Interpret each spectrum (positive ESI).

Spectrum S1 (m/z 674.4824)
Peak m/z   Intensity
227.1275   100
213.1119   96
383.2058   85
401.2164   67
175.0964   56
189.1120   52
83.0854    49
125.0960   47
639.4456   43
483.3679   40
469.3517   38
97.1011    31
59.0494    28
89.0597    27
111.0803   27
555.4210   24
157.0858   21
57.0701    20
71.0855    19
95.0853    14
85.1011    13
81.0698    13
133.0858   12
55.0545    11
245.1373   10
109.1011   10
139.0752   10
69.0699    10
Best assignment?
Best ion formula, uncertain: C36H68NO10+. tR 8.9 min.
Peak formulas, by exact mass: 55.0545 C4H7+; 57.0701 C4H9+; 59.0494 C3H7O+; 69.0699 C5H9+; 71.0855 C5H11+; 81.0698 C6H9+; 83.0854 C6H11+; 85.1011 C6H13+; 95.0853 C7H11+; 97.1011 C7H13+; 109.1011 C8H13+; 111.0803 C7H11O+; 125.0960 C8H13O+; 139.0752 C8H11O2+; 157.0858 C8H13O3+; 175.0964 C8H15O4+; 189.1120 C9H17O4+; 213.1119 C11H17O4+; 227.1275 C12H19O4+; 245.1373 C12H21O5+; 401.2164 C20H33O8+; 469.3517 C27H49O6+; 483.3679 C28H51O6+; 639.4456 C36H63O9+ (loss of H2O + NH3)

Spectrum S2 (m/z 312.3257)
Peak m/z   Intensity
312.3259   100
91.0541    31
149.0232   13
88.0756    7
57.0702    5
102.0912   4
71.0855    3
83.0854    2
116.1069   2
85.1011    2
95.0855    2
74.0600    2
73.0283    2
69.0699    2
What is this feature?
Best ion formula, uncertain: C20H42NO+. tR 9.2 min.

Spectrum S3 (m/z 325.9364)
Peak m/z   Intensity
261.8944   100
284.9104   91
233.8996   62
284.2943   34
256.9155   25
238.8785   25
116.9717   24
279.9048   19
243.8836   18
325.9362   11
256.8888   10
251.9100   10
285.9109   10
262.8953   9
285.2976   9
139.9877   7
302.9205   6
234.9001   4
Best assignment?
Reads as inorganic or metal-containing ion. tR 9.1 min.

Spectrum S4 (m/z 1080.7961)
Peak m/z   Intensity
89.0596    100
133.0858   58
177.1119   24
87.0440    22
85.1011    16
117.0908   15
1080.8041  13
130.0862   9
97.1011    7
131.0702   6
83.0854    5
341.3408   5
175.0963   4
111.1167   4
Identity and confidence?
Likely formula C54H110O19 ([M+NH4]+, ion C54H114NO19+). Class: Organooxygen compounds. tR 9.1 min.
Candidates for C54H110O19 [M+NH4]+, with the chance of each: CCCCCCCCCCCCCCCCCCOCCOCCOCCOCCOCCOCCOCCOCCOCCOCCOCCOCCOCCOCCOCCOCCOCCOCCO, p=0.48; other, p=0.52
Peak formulas, by exact mass: 83.0854 C6H11+; 85.1011 C6H13+; 87.0440 C4H7O2+; 89.0596 C4H9O2+; 97.1011 C7H13+; 111.1167 C8H15+; 117.0908 C6H13O2+; 131.0702 C6H11O3+; 133.0858 C6H13O3+; 175.0963 C8H15O4+; 177.1119 C8H17O4+; 341.3408 C22H45O2+; 1080.8041 C54H114NO19+ precursor

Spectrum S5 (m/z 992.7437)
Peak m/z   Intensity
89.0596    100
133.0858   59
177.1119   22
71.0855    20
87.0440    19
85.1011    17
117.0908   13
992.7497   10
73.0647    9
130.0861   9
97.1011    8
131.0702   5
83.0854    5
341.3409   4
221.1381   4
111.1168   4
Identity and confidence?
Tentatively CCCCCCCCCCCCCCCCCCOCCOCCOCCOCCOCCOCCOCCOCCOCCOCCOCCOCCOCCOCCOCCOCCO or a related isomer (C50H102O17, [M+NH4]+). tR 9.2 min.
Candidates for C50H102O17 [M+NH4]+, with the chance of each: CCCCCCCCCCCCCCCCCCOCCOCCOCCOCCOCCOCCOCCOCCOCCOCCOCCOCCOCCOCCOCCOCCO, p=0.52; CC(C)CCCCCCCCCCCCCCCOCCOCCOCCOCCOCCOCCOCCOCCOCCOCCOCCOCCOCCOCCOCCOCCO, p=0.04; other, p=0.44
Peak formulas, by exact mass: 71.0855 C5H11+; 73.0647 C4H9O+; 83.0854 C6H11+; 85.1011 C6H13+; 87.0440 C4H7O2+; 89.0596 C4H9O2+; 97.1011 C7H13+; 111.1168 C8H15+; 117.0908 C6H13O2+; 131.0702 C6H11O3+; 133.0858 C6H13O3+; 177.1119 C8H17O4+; 221.1381 C10H21O5+; 341.3409 C22H45O2+; 992.7497 C50H106NO17+ precursor

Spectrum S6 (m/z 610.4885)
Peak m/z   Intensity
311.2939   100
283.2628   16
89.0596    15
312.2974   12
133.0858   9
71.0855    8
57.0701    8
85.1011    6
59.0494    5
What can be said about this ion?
Tentatively CCCCCCCCCCCCCCCCCC(=O)OCCOCCOCCOCCOCCOCCOCCO or a related isomer (C32H64O9, [M+NH4]+). tR 9.0 min.
Candidates for C32H64O9 [M+NH4]+, with the chance of each: CCCCCCCCCCCCCCCCCC(=O)OCCOCCOCCOCCOCCOCCOCCO, p=0.69; other, p=0.31
Peak formulas, by exact mass: 57.0701 C4H9+; 59.0494 C3H7O+; 71.0855 C5H11+; 85.1011 C6H13+; 283.2628 C18H35O2+; 311.2939 C20H39O2+

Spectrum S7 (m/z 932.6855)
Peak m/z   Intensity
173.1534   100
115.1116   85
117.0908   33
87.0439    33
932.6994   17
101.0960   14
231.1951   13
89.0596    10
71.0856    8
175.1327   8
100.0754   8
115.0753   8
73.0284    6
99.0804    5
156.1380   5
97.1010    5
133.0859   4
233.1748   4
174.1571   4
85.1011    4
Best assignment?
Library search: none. No confident formula. Low-mass fragments fit 173.1534 C10H21O2+, 156.1380 C9H18NO+, 117.0908 C6H13O2+, 115.1116 C7H15O+, 115.0753 C6H11O2+, 101.0960 C6H13O+, 100.0754 C5H10NO+, 99.0804 C6H11O+, 89.0596 C4H9O2+, 87.0439 C4H7O2+, 73.0284 C3H5O2+, 71.0856 C5H11+. tR 9.1 min.

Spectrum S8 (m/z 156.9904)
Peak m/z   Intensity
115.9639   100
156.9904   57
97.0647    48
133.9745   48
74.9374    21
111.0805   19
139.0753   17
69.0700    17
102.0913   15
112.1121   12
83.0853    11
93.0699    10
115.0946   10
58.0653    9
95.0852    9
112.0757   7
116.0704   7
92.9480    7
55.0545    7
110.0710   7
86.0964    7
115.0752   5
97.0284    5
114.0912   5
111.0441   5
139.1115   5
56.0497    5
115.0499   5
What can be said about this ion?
Reads as inorganic or metal-containing ion. This scan alone may not settle the call. tR 8.9 min.

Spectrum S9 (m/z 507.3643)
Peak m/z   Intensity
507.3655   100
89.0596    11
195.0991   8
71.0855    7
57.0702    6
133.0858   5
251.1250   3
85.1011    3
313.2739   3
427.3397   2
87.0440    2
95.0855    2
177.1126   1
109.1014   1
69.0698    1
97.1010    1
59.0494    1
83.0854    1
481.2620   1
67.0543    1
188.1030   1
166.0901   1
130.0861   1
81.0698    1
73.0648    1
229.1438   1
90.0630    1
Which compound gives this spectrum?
Best ion formula, uncertain: C28H52NaO6+. tR 9.1 min.
Peak formulas, by exact mass: 57.0702 C4H9+; 59.0494 C3H7O+; 67.0543 C5H7+; 69.0698 C5H9+; 71.0855 C5H11+; 73.0648 C4H9O+; 81.0698 C6H9+; 83.0854 C6H11+; 85.1011 C6H13+; 87.0440 C4H7O2+; 95.0855 C7H11+; 97.1010 C7H13+; 109.1014 C8H13+; 195.0991 C9H16NaO3+; 229.1438 C12H21O4+; 251.1250 C12H20NaO4+; 313.2739 C19H37O3+; 427.3397 C23H48NaO5+ (loss of C5H4O); 507.3655 C28H52NaO6+ precursor

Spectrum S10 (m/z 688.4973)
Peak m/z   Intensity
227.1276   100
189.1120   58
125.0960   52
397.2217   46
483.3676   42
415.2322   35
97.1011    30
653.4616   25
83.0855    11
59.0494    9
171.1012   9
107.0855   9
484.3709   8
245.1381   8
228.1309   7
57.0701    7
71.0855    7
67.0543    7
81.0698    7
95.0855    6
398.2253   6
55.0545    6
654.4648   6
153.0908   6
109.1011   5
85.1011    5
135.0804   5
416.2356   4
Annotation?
Best ion formula, uncertain: C37H70NO10+. tR 9.0 min.
Peak formulas, by exact mass: 55.0545 C4H7+; 57.0701 C4H9+; 59.0494 C3H7O+; 67.0543 C5H7+; 71.0855 C5H11+; 81.0698 C6H9+; 83.0855 C6H11+; 85.1011 C6H13+; 95.0855 C7H11+; 97.1011 C7H13+; 107.0855 C8H11+; 109.1011 C8H13+; 125.0960 C8H13O+; 135.0804 C9H11O+; 153.0908 C9H13O2+; 171.1012 C9H15O3+; 189.1120 C9H17O4+; 227.1276 C12H19O4+; 245.1381 C12H21O5+; 415.2322 C21H35O8+; 483.3676 C28H51O6+; 653.4616 C37H65O9+ (loss of H2O + NH3)

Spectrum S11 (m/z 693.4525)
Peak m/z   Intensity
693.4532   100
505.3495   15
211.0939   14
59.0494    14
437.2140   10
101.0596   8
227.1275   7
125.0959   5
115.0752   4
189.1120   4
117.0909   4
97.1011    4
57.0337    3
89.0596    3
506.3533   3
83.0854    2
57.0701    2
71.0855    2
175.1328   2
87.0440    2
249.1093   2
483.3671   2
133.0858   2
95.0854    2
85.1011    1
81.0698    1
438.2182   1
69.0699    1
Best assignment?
Best ion formula, uncertain: C37H66NaO10+. tR 9.1 min.
Peak formulas, by exact mass: 57.0337 C3H5O+; 57.0701 C4H9+; 59.0494 C3H7O+; 69.0699 C5H9+; 71.0855 C5H11+; 81.0698 C6H9+; 83.0854 C6H11+; 85.1011 C6H13+; 87.0440 C4H7O2+; 95.0854 C7H11+; 97.1011 C7H13+; 101.0596 C5H9O2+; 115.0752 C6H11O2+; 117.0909 C6H13O2+; 125.0959 C8H13O+; 175.1328 C9H19O3+; 189.1120 C9H17O4+; 211.0939 C9H16NaO4+; 227.1275 C12H19O4+; 249.1093 C12H18NaO4+; 437.2140 C21H34NaO8+; 483.3671 C28H51O6+; 505.3495 C28H50NaO6+; 693.4532 C37H66NaO10+ precursor

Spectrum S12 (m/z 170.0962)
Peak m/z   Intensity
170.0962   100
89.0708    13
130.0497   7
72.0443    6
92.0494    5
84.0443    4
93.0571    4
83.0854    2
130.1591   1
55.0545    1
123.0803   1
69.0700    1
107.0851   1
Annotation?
Composition C12H12N+; not identified further. May be an in-source fragment. tR 9.0 min.

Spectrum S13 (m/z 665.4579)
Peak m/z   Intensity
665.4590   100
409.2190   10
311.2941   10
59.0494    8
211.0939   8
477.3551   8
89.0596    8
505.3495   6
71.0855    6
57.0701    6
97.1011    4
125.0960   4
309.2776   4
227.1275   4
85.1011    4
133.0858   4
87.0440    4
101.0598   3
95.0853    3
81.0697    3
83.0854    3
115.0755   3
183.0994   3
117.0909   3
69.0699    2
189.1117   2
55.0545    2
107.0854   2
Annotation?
Best ion formula, uncertain: C36H66NaO9+. tR 9.2 min.
Peak formulas, by exact mass: 55.0545 C4H7+; 57.0701 C4H9+; 59.0494 C3H7O+; 69.0699 C5H9+; 71.0855 C5H11+; 81.0697 C6H9+; 83.0854 C6H11+; 85.1011 C6H13+; 87.0440 C4H7O2+; 95.0853 C7H11+; 97.1011 C7H13+; 101.0598 C5H9O2+; 107.0854 C8H11+; 115.0755 C6H11O2+; 117.0909 C6H13O2+; 125.0960 C8H13O+; 183.0994 C8H16NaO3+; 189.1117 C9H17O4+; 211.0939 C9H16NaO4+; 227.1275 C12H19O4+; 309.2776 C20H37O2+; 311.2941 C20H39O2+; 409.2190 C20H34NaO7+; 477.3551 C27H50NaO5+; 505.3495 C28H50NaO6+; 665.4590 C36H66NaO9+ precursor

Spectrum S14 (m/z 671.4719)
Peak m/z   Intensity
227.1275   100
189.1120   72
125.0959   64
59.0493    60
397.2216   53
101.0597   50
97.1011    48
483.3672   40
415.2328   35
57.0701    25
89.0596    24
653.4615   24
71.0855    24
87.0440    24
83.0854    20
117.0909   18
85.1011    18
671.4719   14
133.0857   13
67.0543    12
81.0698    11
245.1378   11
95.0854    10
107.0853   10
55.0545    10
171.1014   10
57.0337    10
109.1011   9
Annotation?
Best ion formula, uncertain: C37H67O10+. tR 9.1 min.
Peak formulas, by exact mass: 55.0545 C4H7+; 57.0337 C3H5O+; 57.0701 C4H9+; 59.0493 C3H7O+; 67.0543 C5H7+; 71.0855 C5H11+; 81.0698 C6H9+; 83.0854 C6H11+; 85.1011 C6H13+; 87.0440 C4H7O2+; 95.0854 C7H11+; 97.1011 C7H13+; 101.0597 C5H9O2+; 107.0853 C8H11+; 109.1011 C8H13+; 117.0909 C6H13O2+; 125.0959 C8H13O+; 171.1014 C9H15O3+; 189.1120 C9H17O4+; 227.1275 C12H19O4+; 245.1378 C12H21O5+; 397.2216 C21H33O7+; 415.2328 C21H35O8+; 483.3672 C28H51O6+; 653.4615 C37H65O9+ (loss of H2O); 671.4719 C37H67O10+ precursor

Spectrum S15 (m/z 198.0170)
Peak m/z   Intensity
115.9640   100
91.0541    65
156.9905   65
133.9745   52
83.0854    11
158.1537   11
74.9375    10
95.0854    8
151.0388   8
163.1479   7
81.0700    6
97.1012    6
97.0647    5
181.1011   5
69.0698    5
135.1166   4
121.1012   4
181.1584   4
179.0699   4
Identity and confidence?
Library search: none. No confident formula. tR 9.0 min.

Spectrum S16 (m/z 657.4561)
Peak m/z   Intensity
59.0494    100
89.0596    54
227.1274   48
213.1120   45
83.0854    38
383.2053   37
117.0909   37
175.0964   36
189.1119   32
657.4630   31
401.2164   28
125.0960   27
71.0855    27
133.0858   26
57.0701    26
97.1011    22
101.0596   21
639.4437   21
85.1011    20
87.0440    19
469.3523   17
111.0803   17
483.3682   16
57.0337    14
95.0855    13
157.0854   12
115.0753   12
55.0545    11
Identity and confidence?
Best ion formula, uncertain: C36H65O10+. tR 8.9 min.
Peak formulas, by exact mass: 55.0545 C4H7+; 57.0337 C3H5O+; 57.0701 C4H9+; 59.0494 C3H7O+; 71.0855 C5H11+; 83.0854 C6H11+; 85.1011 C6H13+; 87.0440 C4H7O2+; 95.0855 C7H11+; 97.1011 C7H13+; 101.0596 C5H9O2+; 111.0803 C7H11O+; 115.0753 C6H11O2+; 117.0909 C6H13O2+; 125.0960 C8H13O+; 157.0854 C8H13O3+; 175.0964 C8H15O4+; 189.1119 C9H17O4+; 213.1120 C11H17O4+; 227.1274 C12H19O4+; 383.2053 C20H31O7+; 401.2164 C20H33O8+; 469.3523 C27H49O6+; 483.3682 C28H51O6+; 639.4437 C36H63O9+ (loss of H2O); 657.4630 C36H65O10+ precursor

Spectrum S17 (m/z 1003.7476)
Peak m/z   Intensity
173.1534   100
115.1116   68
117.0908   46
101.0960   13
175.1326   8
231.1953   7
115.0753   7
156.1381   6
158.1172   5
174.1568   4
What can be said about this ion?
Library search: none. No confident formula. Low-mass fragments fit 173.1534 C10H21O2+, 156.1381 C9H18NO+, 117.0908 C6H13O2+, 115.1116 C7H15O+, 115.0753 C6H11O2+, 101.0960 C6H13O+. tR 9.1 min.

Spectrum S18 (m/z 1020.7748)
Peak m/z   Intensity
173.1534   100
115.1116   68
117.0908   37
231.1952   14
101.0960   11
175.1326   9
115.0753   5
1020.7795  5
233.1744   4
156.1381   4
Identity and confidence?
Best ion formula, uncertain: C52H110NO17+. tR 9.0 min.
Candidates for C52H106O17 [M+NH4]+, with the chance of each: CCCCOCC(C)OCC(C)OCC(C)OCC(C)OCC(C)OCC(C)OCC(C)OCC(C)OCC(C)OCC(C)OCC(C)OCC(C)OCC(C)OCC(C)OCC(C)OCC(C)O, p=0.48; other, p=0.52
Peak formulas, by exact mass: 101.0960 C6H13O+; 115.0753 C6H11O2+; 115.1116 C7H15O+; 117.0908 C6H13O2+; 156.1381 C9H18NO+; 173.1534 C10H21O2+; 175.1326 C9H19O3+; 231.1952 C13H27O3+; 233.1744 C12H25O4+; 1020.7795 C52H110NO17+ precursor

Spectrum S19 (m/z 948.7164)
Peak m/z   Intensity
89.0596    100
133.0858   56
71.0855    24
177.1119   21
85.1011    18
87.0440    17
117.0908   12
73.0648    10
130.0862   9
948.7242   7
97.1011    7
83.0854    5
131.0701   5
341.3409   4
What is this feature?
Likely formula C48H98O16 ([M+NH4]+, ion C48H102NO16+). tR 9.2 min.
Candidates for C48H98O16 [M+NH4]+, with the chance of each: CCCCCCCCCCCCCCCCCCOCCOCCOCCOCCOCCOCCOCCOCCOCCOCCOCCOCCOCCOCCOCCO, p=0.48; other, p=0.52
Peak formulas, by exact mass: 71.0855 C5H11+; 73.0648 C4H9O+; 83.0854 C6H11+; 85.1011 C6H13+; 87.0440 C4H7O2+; 89.0596 C4H9O2+; 97.1011 C7H13+; 117.0908 C6H13O2+; 131.0701 C6H11O3+; 133.0858 C6H13O3+; 177.1119 C8H17O4+; 341.3409 C22H45O2+; 948.7242 C48H102NO16+ precursor

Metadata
Acquired on: Q Exactive
Run type: pooled QC
Method: C18 positive ESI Q Exactive Plus
Project: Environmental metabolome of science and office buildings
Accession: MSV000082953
